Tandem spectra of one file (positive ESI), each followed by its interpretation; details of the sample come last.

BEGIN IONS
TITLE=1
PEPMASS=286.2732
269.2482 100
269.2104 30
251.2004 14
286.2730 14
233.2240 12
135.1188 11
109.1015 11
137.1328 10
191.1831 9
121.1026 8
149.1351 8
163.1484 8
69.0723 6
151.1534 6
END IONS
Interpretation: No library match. No confident formula. Precursor loses NH3 to 269.2482. Observed at 60 s.

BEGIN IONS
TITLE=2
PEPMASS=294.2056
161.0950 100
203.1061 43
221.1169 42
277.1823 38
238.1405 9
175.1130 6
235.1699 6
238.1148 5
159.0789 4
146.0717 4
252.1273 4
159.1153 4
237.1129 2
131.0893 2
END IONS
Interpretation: Ion formula C17H28NO3+; adduct and structure open. A better scan would help confirm this. Observed at 60 s.

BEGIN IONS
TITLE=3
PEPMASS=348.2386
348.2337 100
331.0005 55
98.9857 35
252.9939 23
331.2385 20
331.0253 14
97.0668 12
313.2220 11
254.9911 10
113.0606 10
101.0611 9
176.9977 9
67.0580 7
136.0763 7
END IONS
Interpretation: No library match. No confident formula. Small ions: 136.0763 C8H10NO+, 113.0606 C6H9O2+. Observed at 61 s.

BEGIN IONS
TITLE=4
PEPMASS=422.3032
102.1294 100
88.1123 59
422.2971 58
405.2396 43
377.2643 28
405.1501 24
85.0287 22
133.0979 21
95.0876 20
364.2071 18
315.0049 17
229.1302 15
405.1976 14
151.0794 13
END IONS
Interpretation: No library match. No confident formula. Small ions: 88.1123 C5H14N+, 85.0287 C4H5O2+. Observed at 61 s.

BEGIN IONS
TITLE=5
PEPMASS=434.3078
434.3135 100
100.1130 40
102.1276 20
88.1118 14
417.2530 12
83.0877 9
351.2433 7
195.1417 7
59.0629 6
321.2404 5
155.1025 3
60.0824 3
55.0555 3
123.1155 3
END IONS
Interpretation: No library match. No confident formula. Small ions: 102.1276 C6H16N+, 100.1130 C6H14N+, 88.1118 C5H14N+, 55.0555 C4H7+. Observed at 61 s.

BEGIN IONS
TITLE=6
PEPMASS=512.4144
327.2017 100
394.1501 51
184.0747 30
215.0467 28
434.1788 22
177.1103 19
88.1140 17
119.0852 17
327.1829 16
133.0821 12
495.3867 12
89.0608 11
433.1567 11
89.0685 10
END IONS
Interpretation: Best ion formula, uncertain: C26H58NO8+. A better scan would help confirm this. Observed at 62 s.

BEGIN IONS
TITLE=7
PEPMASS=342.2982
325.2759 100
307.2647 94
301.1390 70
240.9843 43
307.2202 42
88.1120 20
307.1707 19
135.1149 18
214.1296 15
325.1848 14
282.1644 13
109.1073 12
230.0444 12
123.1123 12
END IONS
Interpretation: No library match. No confident formula. Small ions: 88.1120 C5H14N+. Observed at 63 s.

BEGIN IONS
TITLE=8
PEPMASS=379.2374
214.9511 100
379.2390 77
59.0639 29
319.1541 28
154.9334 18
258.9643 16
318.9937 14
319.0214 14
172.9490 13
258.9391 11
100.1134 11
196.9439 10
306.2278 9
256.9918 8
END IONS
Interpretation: Ion formula C24H31N2O2+; adduct and structure open. This ion alone may not settle the call. Observed at 63 s.

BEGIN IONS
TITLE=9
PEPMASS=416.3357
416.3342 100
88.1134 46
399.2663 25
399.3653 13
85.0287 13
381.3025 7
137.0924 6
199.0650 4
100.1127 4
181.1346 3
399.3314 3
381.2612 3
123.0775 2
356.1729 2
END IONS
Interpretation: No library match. No confident formula. Small ions: 100.1127 C6H14N+, 85.0287 C4H5O2+. Observed at 64 s.

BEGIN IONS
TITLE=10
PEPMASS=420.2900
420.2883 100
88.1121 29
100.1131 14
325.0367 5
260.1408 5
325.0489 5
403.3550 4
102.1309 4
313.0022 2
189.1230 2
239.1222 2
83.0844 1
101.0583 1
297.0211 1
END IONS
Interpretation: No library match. No confident formula. Small ions: 100.1131 C6H14N+, 88.1121 C5H14N+. Observed at 64 s.

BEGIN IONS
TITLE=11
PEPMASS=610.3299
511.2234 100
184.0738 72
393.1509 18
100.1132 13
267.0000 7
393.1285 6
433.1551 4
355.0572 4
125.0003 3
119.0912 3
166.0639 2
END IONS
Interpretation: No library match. Formula candidates: C35H49NO6P+, score 0.11. Small ions: 100.1132 C6H14N+. Observed at 65 s.

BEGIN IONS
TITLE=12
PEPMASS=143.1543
143.1551 100 C8H19N2+ precursor
101.1082 13 C5H13N2+ (C3H6 lost)
59.0621 12
84.0812 5 C5H10N+ (C3H9N lost)
82.9991 1
60.0828 1
102.0919 1
60.0460 1
END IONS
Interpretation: C8H19N2+; most likely C8H18N2 as [M+H]+. No structure assigned. Class: Organonitrogen compounds. Observed at 65 s.
Structure candidates for C8H18N2 [M+H]+, most likely first: N,N'-di(propan-2-yl)ethene-1,2-diamine, CC(C)NC=CNC(C)C (0.06) | N,N'-di(propan-2-yl)ethanimidamide, CC(=NC(C)C)NC(C)C (0.06) | something else (0.88)

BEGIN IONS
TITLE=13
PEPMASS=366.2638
88.1124 100 C5H14N+
366.2612 34 C21H36NO4+ precursor
279.0918 21
291.1367 14
331.2614 10
348.2832 8
349.1797 8
349.2695 7
119.0868 6 C9H11+
303.2867 6
349.2893 5
213.0872 5
291.1486 4
306.1432 4
END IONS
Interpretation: Best ion formula, uncertain: C21H36NO4+. A better scan would help confirm this. Observed at 69 s.

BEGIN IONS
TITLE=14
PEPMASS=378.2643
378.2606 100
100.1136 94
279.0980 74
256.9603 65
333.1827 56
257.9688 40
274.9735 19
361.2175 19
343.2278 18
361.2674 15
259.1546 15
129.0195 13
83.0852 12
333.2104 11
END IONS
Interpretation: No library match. No confident formula. Precursor loses H2O + NH3 to 343.2278. Small ions: 129.0195 C5H5O4+, 83.0852 C6H11+. Observed at 69 s.

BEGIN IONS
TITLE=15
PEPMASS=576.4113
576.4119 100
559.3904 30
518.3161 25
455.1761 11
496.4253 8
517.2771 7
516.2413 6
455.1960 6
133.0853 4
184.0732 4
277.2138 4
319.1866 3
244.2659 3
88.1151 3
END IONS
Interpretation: Ion formula C30H58NO9+; adduct and structure open. A better scan would help confirm this. Observed at 70 s.

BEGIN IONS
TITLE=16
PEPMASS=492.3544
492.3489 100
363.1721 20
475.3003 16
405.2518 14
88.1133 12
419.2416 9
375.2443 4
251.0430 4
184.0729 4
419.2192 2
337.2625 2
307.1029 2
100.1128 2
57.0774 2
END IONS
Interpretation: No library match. No confident formula. Small ions: 100.1128 C6H14N+, 88.1133 C5H14N+. Observed at 71 s.

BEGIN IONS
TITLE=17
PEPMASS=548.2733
548.2724 100 C27H44NNaO7P+ precursor
505.2328 50 C25H39NaO7P+ (C2H5N lost)
487.2212 10 C25H37NaO6P+ (C2H7NO lost)
407.2545 7
385.2704 3
531.2864 3
531.1807 3
425.2676 2
120.9659 1
295.0337 1
185.0748 1
403.2730 1
195.0068 1
531.3596 1
END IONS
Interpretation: Tentatively the lipid LPE 22:6 (C27H44NO7P, [M+Na]+). Observed at 71 s.

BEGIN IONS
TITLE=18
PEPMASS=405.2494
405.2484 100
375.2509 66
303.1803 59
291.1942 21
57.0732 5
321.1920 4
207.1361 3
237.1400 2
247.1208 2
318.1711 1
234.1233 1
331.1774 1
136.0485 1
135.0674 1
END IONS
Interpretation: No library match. Formula candidates: C21H33N4O4+, score 0.10. Observed at 73 s.

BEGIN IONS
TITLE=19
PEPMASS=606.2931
606.2955 100 C30H50KNO7P+ precursor
547.2217 25 C27H41KO7P+ (C3H9N lost)
604.4005 5
104.1055 5
367.2017 2
573.2740 2
184.0705 2
334.1759 2
520.3648 1
86.0981 1
END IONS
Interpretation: Tentatively the lipid LPC 22:6 (C30H50NO7P, [M+K]+). This ion alone may not settle the call. Observed at 74 s.

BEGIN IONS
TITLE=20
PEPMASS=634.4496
634.4522 100 C33H64NO10+ precursor
617.4261 20 C33H61O10+ (NH3 lost)
574.2617 7
291.2303 5
516.1490 3
247.2038 3
491.2844 3 C24H43O10+ (piece *c1ccc(OCCOCCOCCOCCOCCOCCOCCOCCOCCO)cc1)
133.0867 3 C6H13O3+ (piece *CCOCCOCCO)
573.2580 2
177.1130 2 C8H17O4+ (piece *CCOCCOCCOCCO)
335.1780 2
335.2501 1
265.1675 1
547.3587 1
END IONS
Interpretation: [M+NH4]+ of C33H60O10, probably Nonoxynol-9, CCCCCCCCCc1ccc(OCCOCCOCCOCCOCCOCCOCCOCCOCCO)cc1. Class: Phenol ethers. Observed at 79 s.
Structure candidates for C33H60O10 [M+NH4]+, most likely first: Nonoxynol-9, CCCCCCCCCc1ccc(OCCOCCOCCOCCOCCOCCOCCOCCOCCO)cc1 (0.82) | CCC(C)CC(C)(CC)c1ccc(OCCOCCOCCOCCOCCOCCOCCOCCOCCO)cc1 (0.04) | something else (0.14)

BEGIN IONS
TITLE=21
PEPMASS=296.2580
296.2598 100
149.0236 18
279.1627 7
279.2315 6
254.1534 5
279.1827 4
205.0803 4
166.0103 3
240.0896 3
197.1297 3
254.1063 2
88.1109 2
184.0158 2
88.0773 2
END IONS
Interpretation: Best ion formula, uncertain: C18H34NO2+. Observed at 86 s.

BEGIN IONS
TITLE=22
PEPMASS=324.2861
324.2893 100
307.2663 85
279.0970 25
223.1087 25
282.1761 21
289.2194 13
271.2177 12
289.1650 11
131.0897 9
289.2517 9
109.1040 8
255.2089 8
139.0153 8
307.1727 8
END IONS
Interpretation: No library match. No confident formula. Observed at 88 s.

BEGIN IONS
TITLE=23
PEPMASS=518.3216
518.3228 100 C24H50NNaO7P+ precursor
459.2491 61 C21H41NaO7P+ (C3H9N lost)
313.2745 11 C19H37O3+
146.9815 7 C2H5NaO4P+
104.1075 4 C5H14NO+
516.6743 1
86.0975 1
415.2215 1
END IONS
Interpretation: Tentatively the lipid LPC 16:0 (C24H50NO7P, [M+Na]+). Observed at 90 s.

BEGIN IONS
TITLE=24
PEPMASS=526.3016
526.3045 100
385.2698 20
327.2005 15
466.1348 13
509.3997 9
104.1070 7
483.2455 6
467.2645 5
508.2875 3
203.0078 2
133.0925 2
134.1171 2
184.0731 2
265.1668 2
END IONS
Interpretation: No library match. No confident formula. Small ions: 134.1171 C6H16NO2+, 104.1070 C5H14NO+. Observed at 96 s.

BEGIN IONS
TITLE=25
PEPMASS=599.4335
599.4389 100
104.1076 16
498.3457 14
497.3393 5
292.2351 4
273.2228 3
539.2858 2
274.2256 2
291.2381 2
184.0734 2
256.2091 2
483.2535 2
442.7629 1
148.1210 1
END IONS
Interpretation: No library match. No confident formula. Small ions: 104.1076 C5H14NO+. Observed at 97 s.

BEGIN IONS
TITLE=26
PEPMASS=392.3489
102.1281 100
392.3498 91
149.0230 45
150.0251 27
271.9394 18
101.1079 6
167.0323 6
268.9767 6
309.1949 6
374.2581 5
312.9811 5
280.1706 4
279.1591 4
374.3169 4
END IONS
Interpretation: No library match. No confident formula. Small ions: 102.1281 C6H16N+, 101.1079 C5H13N2+. Observed at 99 s.

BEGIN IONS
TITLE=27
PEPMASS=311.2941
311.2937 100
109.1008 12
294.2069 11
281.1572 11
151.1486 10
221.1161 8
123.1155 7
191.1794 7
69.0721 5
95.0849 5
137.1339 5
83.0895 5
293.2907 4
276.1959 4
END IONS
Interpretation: Ion formula C20H39O2+; adduct and structure open. A better scan would help confirm this. Observed at 104 s.

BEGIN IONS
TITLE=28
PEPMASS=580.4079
522.3558 100 C26H53NO7P+ (C2H6N2 lost)
184.0733 17
504.3438 7 C26H51NO6P+ (C2H8N2O lost)
104.1071 2
440.2521 1
END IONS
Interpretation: Best ion formula, uncertain: C28H59N3O7P+. A better scan would help confirm this. Observed at 108 s.

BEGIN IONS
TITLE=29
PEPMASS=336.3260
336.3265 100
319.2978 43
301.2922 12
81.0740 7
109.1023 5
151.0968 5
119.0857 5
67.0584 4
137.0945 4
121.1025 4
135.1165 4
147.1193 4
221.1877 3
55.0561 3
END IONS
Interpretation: Best ion formula, uncertain: C22H42NO+. A better scan would help confirm this. Observed at 109 s.

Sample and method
Source: Mus musculus
Material: plasma
Health: diabetic
Enos background: +/+
Genotype: db/db
Data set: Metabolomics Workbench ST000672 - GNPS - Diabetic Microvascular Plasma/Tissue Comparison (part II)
